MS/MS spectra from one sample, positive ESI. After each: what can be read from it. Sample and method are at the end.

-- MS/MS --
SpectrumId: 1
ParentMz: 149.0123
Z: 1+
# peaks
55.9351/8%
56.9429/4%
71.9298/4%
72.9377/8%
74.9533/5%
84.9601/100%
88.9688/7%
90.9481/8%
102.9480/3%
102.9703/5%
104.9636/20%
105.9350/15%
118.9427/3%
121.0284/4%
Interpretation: Likely inorganic or metal-containing ion. Retention time: 19.2 min.

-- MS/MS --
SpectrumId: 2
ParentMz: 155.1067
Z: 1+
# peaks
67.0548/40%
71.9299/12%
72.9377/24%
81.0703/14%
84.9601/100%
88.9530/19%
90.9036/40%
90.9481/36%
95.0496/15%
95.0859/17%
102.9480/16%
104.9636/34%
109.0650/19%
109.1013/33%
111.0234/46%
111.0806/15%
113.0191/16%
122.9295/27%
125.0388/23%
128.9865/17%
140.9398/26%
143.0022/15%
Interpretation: Likely formula C9H14O2 ([M+H]+, ion C9H15O2+). Much of the strong signal is not assigned to this ion. Retention time: 19.2 min.

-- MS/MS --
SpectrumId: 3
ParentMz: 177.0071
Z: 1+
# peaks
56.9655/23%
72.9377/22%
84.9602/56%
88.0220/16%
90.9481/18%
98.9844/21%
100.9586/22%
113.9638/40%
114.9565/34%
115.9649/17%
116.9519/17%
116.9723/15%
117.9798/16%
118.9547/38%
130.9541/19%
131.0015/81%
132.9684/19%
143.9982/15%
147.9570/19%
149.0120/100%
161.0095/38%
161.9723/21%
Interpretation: Likely inorganic or metal-containing ion. Retention time: 19.2 min.

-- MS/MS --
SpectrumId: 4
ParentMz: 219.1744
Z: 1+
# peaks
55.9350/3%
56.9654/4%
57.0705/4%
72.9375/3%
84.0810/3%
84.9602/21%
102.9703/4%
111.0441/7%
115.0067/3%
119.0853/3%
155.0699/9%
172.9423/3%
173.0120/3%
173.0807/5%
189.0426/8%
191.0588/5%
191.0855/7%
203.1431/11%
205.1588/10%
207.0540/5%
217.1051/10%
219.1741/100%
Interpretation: Fragments with one fitting formula: 119.0853 C9H11+. No formula scored well. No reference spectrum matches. Retention time: 19.2 min.

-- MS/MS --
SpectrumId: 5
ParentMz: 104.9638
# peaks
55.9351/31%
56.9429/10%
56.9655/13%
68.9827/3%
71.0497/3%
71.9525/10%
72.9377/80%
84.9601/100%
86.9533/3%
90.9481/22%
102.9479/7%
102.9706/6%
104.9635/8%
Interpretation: Likely inorganic or metal-containing ion. Retention time: 19.2 min.

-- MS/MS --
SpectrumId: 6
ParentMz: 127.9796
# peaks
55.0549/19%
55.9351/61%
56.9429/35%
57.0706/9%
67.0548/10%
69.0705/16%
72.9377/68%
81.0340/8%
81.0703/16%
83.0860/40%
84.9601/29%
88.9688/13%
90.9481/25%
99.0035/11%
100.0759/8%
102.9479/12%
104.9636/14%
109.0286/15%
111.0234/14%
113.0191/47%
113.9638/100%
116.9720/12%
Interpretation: Likely iron adduct ion: FeC3H6NO+. Retention time: 19.2 min.

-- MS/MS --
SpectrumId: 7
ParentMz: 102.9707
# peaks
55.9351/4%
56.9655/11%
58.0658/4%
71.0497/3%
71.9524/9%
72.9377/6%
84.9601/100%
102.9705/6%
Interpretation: Likely inorganic or metal-containing ion. Retention time: 19.2 min.

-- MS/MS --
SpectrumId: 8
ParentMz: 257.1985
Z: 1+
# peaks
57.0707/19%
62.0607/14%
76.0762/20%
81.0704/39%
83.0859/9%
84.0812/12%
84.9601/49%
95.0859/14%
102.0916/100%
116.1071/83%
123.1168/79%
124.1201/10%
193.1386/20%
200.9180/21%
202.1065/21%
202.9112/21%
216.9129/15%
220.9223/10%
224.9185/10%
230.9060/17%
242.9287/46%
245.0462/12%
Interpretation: Fragments with one fitting formula: 123.1168 C9H15+, 116.1071 C6H14NO+, 102.0916 C5H12NO+, 95.0859 C7H11+, 84.0812 C5H10N+, 83.0859 C6H11+, 81.0704 C6H9+, 76.0762 C3H10NO+. No formula scored well. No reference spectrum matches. Retention time: 19.2 min.

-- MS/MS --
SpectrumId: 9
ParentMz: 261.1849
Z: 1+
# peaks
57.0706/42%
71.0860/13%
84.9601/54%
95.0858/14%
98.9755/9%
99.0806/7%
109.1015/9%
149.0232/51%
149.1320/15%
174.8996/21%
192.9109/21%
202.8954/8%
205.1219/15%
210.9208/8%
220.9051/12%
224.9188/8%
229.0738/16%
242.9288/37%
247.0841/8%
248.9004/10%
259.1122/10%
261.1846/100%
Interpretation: Tentative composition C17H25O2+. This spectrum alone may not be enough to confirm it. Retention time: 19.2 min.

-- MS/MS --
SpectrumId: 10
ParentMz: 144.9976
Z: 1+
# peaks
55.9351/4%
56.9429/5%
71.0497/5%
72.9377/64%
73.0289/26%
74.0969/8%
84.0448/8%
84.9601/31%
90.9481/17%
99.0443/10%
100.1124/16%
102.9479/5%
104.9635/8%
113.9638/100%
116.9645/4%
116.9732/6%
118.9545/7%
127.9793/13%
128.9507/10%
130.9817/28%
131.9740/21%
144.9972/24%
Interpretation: Likely inorganic or metal-containing ion. Retention time: 19.3 min.

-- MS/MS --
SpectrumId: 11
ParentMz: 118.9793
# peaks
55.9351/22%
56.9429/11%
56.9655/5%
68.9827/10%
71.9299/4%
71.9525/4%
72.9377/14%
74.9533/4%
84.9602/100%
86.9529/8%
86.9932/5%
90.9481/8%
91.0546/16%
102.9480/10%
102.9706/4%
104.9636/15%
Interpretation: Likely inorganic or metal-containing ion. Retention time: 19.4 min.

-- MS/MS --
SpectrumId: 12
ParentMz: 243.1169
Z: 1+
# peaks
57.0704/4%
69.0704/3%
81.0702/3%
84.9602/12%
91.0548/5% "C7H7+"
95.0858/4%
99.0805/3%
109.1014/4%
165.0697/59% "C13H9+ loss of C6H6"
166.0731/8%
183.9115/3%
200.9183/6%
204.9504/3%
214.9336/4%
215.0852/3% "C17H11+ loss of C2H4"
216.9130/6%
224.9184/4%
228.0929/11% "C18H12+•"
229.0744/6%
229.9274/3%
234.9238/5%
243.1166/100% "C19H15+ precursor"
Interpretation: [M+H-H2O]+ of C19H16O; best candidate, uncertain: Triphenylmethanol, OC(c1ccccc1)(c1ccccc1)c1ccccc1. Retention time: 19.4 min.
Ranked candidates: Triphenylmethanol, OC(c1ccccc1)(c1ccccc1)c1ccccc1 as [M+H-H2O]+, p=0.56; 9-phenyl-9H-fluorene, c1ccc(C2c3ccccc3-c3ccccc32)cc1 as [M+H]+, p=0.03; not listed, p=0.41

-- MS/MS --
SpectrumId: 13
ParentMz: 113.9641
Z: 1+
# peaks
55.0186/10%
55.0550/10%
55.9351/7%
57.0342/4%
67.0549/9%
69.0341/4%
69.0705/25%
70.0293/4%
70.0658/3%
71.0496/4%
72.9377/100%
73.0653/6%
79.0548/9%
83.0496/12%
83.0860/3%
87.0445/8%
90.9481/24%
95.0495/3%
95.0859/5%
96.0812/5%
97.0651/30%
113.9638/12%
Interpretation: Likely iron adduct ion: FeC2H4NO+. Retention time: 19.5 min.

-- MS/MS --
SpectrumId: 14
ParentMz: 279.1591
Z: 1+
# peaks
57.0706/22% "C4H9+"
71.0860/3%
84.9601/10%
149.0232/100% "C8H5O3+"
150.0267/11%
208.8831/8%
220.9055/4%
226.8933/8%
230.8896/4%
235.1688/5% "C15H23O2+ loss of CO2"
236.8766/4%
237.9081/5%
238.9506/3%
248.9001/12%
Interpretation: Likely formula C16H22O4 ([M+H]+, ion C16H23O4+). Likely class: Benzene and substituted derivatives. Retention time: 19.5 min.
Ranked candidates for C16H22O4 [M+H]+: Octyl hydrogen phthalate, CCCCCCCCOC(=O)c1ccccc1C(=O)O, p=0.10; Diisobutyl phthalate, CC(C)COC(=O)c1ccccc1C(=O)OCC(C)C, p=0.07; MEHP, CCCCC(CC)COC(=O)c1ccccc1C(=O)O, p=0.05; Dibutyl phthalate, CCCCOC(=O)c1ccccc1C(=O)OCCCC, p=0.05; not listed, p=0.73

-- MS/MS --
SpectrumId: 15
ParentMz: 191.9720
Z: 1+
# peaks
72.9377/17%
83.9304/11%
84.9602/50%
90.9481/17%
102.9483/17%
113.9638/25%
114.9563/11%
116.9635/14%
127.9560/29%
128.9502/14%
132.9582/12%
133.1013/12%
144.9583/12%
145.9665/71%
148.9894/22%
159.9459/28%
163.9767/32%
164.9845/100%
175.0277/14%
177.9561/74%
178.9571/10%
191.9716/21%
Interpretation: Likely inorganic or metal-containing ion. Retention time: 19.5 min.

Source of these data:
Sample origin: Nelumbo nucifera
MS platform: Q Exactive
Study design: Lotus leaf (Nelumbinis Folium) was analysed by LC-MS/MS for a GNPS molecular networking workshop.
Material: leaf
Method: Q Exactive
Title: Workshop molecular network
Keywords: Lotus leaf (Nelumbinis Folium), GNPS
MassIVE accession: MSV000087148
